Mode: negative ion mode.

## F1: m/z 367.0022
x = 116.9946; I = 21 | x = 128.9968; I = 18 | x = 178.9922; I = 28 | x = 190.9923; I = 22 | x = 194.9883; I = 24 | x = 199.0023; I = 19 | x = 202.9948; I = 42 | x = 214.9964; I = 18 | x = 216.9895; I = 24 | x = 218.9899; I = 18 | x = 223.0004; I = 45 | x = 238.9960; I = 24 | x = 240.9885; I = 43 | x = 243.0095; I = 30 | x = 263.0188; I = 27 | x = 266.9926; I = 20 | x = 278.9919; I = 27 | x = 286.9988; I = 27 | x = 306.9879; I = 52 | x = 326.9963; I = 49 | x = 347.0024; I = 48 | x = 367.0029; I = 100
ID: Reads as metal adduct ion. The spectrum may be mixed. Retention time: 6.0 min. CE 40.

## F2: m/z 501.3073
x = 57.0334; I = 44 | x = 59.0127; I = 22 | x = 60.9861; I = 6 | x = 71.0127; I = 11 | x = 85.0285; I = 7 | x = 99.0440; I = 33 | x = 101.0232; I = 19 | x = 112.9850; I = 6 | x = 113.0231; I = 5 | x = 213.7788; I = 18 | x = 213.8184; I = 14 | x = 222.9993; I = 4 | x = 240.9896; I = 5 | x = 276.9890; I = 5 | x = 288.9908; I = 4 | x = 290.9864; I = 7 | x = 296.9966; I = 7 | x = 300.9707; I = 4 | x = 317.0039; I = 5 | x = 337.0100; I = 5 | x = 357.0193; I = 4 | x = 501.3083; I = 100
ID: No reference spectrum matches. No confident formula. The spectrum may be mixed. Retention time: 6.0 min. CE 40.

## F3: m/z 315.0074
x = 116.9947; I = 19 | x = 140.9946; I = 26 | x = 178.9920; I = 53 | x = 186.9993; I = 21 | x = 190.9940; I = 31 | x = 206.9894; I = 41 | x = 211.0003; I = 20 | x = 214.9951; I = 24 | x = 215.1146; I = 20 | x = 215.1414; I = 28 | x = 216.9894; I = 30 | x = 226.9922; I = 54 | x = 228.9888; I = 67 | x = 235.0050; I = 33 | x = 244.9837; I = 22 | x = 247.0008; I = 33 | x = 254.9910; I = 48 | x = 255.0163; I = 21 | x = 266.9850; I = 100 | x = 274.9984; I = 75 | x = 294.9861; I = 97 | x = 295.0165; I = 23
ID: Reads as cobalt adduct ion (CoC7H16N2O6S-). The spectrum may be mixed. Retention time: 6.1 min. CE 40.

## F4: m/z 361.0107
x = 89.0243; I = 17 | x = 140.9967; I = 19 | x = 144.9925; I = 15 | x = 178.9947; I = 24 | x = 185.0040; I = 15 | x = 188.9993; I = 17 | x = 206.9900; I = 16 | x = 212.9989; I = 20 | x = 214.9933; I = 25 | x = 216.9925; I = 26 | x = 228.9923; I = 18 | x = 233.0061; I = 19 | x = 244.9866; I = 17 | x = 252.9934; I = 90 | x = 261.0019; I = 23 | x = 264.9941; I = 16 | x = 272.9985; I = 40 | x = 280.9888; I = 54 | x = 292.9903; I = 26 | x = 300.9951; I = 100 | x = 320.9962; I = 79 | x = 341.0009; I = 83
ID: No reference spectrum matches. No confident formula. Neutral losses: HF to 341.0009. The spectrum may be mixed. Retention time: 6.1 min. CE 40.

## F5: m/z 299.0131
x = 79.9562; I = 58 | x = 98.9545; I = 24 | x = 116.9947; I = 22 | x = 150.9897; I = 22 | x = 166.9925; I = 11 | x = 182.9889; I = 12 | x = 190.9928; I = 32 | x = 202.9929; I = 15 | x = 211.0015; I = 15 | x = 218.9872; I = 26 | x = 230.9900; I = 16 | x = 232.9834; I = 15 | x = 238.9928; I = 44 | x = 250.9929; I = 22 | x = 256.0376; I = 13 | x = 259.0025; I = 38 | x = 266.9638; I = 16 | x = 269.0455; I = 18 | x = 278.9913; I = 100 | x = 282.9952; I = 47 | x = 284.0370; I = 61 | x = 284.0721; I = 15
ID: Reads as inorganic or metal-containing ion. This scan alone may not settle the call. The spectrum may be mixed. Retention time: 6.1 min. CE 40.

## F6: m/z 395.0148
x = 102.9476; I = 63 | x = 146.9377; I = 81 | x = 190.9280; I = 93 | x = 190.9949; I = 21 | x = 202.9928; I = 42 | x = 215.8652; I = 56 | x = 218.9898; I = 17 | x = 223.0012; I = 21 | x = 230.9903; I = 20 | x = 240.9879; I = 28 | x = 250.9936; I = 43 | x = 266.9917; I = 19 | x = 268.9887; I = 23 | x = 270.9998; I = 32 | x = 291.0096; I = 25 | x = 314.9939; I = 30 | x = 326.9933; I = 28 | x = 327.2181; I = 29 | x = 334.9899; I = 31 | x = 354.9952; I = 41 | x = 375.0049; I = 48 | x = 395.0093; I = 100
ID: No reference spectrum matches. No confident formula. Neutral losses: HF to 375.0049, C2H4O2 to 334.9899. The spectrum may be mixed. Retention time: 6.1 min. CE 40.

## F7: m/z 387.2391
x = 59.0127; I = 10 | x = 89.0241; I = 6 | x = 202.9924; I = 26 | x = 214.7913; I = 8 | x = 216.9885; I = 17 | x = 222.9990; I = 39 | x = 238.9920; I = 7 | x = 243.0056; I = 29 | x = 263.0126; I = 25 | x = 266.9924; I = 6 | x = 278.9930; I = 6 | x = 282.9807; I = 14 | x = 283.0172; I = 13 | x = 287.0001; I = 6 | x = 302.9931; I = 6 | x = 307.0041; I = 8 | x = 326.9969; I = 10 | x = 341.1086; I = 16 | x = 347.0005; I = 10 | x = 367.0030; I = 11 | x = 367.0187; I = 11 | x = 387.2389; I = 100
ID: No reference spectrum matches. No confident formula. The spectrum may be mixed. Retention time: 6.1 min. CE 40.

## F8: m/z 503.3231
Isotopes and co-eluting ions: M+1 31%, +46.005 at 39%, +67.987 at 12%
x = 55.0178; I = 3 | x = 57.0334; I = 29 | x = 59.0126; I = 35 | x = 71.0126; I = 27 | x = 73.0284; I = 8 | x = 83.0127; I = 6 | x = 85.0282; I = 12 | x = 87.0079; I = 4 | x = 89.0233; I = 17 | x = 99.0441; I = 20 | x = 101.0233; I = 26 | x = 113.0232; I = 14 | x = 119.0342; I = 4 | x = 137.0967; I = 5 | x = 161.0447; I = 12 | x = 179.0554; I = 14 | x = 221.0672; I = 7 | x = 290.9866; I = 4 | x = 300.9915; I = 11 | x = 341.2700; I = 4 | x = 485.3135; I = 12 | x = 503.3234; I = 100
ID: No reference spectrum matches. Tentative formulas, best first: C27H43N4O5- 0.18. Retention time: 6.1 min. CE 40.

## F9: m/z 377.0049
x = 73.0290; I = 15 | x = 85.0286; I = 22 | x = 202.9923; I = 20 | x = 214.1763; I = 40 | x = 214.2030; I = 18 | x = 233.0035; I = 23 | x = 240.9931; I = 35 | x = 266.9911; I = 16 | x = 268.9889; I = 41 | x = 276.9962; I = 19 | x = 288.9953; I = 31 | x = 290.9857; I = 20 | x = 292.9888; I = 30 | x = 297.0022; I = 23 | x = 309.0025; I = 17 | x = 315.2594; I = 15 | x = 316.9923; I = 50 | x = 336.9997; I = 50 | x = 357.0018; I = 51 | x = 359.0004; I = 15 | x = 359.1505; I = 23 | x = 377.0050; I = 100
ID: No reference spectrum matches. No confident formula. The spectrum may be mixed. Retention time: 6.1 min. CE 40.

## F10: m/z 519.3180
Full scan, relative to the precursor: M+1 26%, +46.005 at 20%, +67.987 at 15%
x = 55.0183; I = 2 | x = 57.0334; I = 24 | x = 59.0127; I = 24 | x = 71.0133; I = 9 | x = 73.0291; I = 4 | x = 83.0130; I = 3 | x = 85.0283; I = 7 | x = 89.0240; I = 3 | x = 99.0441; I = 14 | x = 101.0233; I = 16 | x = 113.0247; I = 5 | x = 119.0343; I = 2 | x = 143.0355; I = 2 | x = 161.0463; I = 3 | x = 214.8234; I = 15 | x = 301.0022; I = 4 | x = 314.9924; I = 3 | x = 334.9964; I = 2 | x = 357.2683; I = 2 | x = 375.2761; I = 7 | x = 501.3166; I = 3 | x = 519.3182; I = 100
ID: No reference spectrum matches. No confident formula. Retention time: 6.1 min. CE 40.

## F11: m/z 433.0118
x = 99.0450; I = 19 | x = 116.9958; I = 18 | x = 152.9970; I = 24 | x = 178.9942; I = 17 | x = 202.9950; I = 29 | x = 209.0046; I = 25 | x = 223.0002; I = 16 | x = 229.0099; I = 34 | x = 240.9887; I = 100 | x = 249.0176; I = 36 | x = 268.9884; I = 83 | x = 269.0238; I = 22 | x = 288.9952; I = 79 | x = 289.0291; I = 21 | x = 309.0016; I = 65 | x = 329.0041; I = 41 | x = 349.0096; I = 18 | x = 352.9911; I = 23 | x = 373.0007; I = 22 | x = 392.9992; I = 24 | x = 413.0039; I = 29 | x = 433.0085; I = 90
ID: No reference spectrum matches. No confident formula. The spectrum may be mixed. Retention time: 6.1 min. CE 40.

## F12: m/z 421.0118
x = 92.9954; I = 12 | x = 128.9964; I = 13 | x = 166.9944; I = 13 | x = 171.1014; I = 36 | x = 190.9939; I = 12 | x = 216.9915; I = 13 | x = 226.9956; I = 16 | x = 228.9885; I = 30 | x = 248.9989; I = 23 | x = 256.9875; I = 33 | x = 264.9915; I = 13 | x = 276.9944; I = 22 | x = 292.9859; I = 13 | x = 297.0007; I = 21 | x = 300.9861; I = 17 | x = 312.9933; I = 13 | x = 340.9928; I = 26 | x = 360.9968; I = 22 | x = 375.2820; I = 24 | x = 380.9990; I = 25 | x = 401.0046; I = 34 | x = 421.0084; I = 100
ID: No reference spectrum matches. No confident formula. The spectrum may be mixed. Retention time: 6.1 min. CE 40.

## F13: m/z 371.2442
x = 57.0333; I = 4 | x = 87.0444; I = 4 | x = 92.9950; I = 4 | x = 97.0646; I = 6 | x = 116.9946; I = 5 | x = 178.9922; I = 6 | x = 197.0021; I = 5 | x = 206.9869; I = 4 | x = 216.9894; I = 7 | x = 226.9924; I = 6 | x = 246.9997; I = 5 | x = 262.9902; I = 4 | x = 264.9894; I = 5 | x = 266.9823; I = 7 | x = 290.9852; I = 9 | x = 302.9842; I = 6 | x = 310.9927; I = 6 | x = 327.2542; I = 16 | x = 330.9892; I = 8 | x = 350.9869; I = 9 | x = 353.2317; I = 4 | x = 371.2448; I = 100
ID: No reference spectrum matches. No confident formula. The spectrum may be mixed. Retention time: 6.1 min. CE 40.

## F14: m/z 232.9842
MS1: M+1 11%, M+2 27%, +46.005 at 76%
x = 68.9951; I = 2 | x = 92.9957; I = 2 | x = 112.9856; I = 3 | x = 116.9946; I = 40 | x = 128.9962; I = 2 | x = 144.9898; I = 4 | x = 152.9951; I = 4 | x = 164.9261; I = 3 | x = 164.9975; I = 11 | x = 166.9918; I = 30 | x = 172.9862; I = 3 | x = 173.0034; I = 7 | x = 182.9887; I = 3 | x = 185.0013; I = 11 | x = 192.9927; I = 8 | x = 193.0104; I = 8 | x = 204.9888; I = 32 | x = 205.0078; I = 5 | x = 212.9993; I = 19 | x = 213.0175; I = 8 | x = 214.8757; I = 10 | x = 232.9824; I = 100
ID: Ion formula probably C7F7O-. Retention time: 6.1 min. CE 40.
Fragment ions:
- 68.9951: CF3-
- 92.9957: C3F3-
- 116.9946: C5F3-
- 166.9918: C6F5- (CF2O lost)
- 204.9888: C6F7- (CO lost)
- 232.9824: precursor

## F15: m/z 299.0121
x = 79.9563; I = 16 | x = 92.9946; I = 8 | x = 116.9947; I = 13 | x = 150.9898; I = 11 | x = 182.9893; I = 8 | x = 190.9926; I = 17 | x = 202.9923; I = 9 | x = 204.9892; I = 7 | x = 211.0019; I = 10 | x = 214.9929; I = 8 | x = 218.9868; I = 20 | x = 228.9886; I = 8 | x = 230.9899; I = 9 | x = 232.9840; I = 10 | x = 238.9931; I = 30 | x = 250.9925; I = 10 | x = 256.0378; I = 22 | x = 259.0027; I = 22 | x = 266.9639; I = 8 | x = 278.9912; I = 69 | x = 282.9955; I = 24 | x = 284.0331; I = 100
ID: Reads as inorganic or metal-containing ion. This scan alone may not settle the call. The spectrum may be mixed. Retention time: 6.1 min. CE 40.

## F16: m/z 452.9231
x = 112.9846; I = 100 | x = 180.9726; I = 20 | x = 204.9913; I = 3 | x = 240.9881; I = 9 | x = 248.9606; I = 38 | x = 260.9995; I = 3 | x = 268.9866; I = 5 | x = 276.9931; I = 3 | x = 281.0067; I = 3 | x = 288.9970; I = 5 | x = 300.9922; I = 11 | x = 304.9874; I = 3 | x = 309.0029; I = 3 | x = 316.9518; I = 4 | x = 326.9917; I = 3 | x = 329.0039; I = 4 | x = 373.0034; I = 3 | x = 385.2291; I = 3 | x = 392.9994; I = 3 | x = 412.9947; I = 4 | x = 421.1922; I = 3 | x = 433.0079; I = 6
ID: Reads as salt cluster ion (C7H7O14Na6-). The spectrum may be mixed. Retention time: 6.1 min. CE 40.

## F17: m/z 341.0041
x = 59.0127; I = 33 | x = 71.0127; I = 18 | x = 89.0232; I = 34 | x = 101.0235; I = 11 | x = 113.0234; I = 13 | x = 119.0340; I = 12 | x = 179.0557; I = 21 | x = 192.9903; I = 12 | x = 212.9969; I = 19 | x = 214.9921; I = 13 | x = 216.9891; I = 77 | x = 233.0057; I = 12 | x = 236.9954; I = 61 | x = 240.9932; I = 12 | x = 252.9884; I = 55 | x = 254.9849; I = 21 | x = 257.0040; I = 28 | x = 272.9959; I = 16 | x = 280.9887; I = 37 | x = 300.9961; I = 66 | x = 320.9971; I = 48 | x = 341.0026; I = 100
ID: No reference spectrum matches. No confident formula. The spectrum may be mixed. Retention time: 6.1 min. CE 40.

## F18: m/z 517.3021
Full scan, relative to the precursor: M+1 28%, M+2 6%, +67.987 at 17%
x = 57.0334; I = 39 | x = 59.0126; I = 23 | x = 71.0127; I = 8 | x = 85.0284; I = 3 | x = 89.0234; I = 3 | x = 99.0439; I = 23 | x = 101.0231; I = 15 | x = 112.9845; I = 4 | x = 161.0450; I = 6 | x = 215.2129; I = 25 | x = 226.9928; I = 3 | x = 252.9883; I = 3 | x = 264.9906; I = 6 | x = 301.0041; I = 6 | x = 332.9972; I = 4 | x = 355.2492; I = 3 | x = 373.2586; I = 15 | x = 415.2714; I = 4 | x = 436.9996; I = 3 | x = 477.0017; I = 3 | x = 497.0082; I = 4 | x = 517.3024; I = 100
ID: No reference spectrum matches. No confident formula. Retention time: 6.1 min. CE 40.

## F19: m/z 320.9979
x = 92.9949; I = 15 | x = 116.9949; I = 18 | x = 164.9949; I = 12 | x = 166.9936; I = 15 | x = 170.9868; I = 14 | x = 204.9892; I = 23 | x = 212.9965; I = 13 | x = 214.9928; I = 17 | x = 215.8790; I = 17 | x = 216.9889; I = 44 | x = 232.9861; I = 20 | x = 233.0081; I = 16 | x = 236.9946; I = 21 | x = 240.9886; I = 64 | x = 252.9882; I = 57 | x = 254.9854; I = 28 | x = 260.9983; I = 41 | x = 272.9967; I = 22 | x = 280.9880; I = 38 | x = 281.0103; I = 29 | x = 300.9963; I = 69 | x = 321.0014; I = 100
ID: Reads as metal adduct ion. The spectrum may be mixed. Retention time: 6.2 min. CE 40.

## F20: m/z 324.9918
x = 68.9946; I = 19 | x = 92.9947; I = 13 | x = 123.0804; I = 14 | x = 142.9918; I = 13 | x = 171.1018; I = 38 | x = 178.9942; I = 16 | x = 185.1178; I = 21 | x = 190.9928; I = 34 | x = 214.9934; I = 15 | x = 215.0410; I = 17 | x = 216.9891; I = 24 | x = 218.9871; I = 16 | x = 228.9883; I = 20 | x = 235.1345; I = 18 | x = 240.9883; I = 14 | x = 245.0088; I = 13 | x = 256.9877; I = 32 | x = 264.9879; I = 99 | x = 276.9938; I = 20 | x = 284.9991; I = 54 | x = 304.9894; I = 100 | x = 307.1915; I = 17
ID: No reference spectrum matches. No confident formula. The spectrum may be mixed. Retention time: 6.2 min. CE 40.

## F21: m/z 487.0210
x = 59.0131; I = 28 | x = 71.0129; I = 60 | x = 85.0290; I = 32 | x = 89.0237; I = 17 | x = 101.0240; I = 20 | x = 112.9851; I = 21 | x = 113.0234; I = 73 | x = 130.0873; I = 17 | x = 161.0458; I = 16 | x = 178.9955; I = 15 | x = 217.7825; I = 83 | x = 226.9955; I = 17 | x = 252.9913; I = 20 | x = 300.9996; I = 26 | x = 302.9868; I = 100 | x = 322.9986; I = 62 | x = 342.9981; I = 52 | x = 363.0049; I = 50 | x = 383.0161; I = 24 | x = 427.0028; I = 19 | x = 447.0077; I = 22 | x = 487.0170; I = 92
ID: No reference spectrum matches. No confident formula. The spectrum may be mixed. Retention time: 6.2 min. CE 40.

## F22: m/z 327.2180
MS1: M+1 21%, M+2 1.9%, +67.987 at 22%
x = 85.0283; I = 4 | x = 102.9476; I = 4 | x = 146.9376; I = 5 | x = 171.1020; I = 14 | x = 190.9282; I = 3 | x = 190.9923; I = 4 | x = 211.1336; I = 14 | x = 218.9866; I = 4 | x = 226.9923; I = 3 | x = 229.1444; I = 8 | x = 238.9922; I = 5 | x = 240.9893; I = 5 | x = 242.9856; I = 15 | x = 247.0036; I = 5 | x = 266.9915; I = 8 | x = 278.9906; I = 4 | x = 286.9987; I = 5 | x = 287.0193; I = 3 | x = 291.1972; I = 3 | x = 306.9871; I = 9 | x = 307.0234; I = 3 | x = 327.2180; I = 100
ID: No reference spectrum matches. No confident formula. Retention time: 6.2 min. CE 40.

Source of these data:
Sample origin: Triticum aestivum
Acquired on: Thermo Q Exactive HF-X Orbitrap
Study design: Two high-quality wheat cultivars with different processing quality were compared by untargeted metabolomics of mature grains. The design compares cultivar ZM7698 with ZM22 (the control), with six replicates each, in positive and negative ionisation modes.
Strain: Zhengmai 7698
Material: grain
Extract: 80% methanol
Method: negative polarity, C18
Sample: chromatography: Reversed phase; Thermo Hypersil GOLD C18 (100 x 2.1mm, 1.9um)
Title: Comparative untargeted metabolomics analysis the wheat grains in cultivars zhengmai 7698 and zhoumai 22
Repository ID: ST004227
